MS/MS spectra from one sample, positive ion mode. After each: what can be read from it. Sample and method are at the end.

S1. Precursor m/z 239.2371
strong (>30%): 181.0472 57.0702 [C4H9+] 71.0857 [C5H11+] 56.9652 95.0856 [C7H11+] 81.0700 [C6H9+]
medium (5-30%): 67.0545 [C5H7+] 55.0547 [C4H7+] 55.9347 85.1012 [C6H13+] 53.0026 69.0701 [C5H9+] 83.0856 [C6H11+] 109.1012 [C8H13+] 97.1013 [C7H13+]
weak (<5%): 58.0655 123.1171 65.0387 51.0233 97.0078 233.9910 216.0165 120.9808 174.9856 93.0700 170.0654 111.1178 102.9703 107.0101
The ion is C16H31O+. Eluted at 2.4 min.
Candidates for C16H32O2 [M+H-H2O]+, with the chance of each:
  Palmitic acid, CCCCCCCCCCCCCCCC(=O)O 0.08
  1-hydroxyhexadecan-5-one, CCCCCCCCCCCC(=O)CCCCO 0.05
  1-hydroxyhexadecan-4-one, CCCCCCCCCCCCC(=O)CCCO 0.05
  CCCCCCCCCCCC(=O)CCC(C)O (in silico) 0.03
  other 0.79

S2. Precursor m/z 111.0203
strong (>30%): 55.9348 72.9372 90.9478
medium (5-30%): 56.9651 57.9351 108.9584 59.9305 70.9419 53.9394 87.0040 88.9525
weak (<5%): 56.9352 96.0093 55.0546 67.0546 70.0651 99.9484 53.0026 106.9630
Reads as inorganic or metal-containing ion. Eluted at 6.7 min.

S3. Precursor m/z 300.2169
strong (>30%): 85.0284 [C4H5O2+] 300.2180 [C16H30NO4+ (precursor)]
medium (5-30%): 69.0700 [C5H9+] 56.9651 60.0811 [C3H10N+] 171.0666 163.8788 96.9224 163.8915
weak (<5%): 55.0548 [C4H7+]
The ion is C16H30NO4+. Class: Fatty Acyls. Eluted at 8.0 min.

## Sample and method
Species: Homo sapiens
Instrument: Q Exactive
Sample: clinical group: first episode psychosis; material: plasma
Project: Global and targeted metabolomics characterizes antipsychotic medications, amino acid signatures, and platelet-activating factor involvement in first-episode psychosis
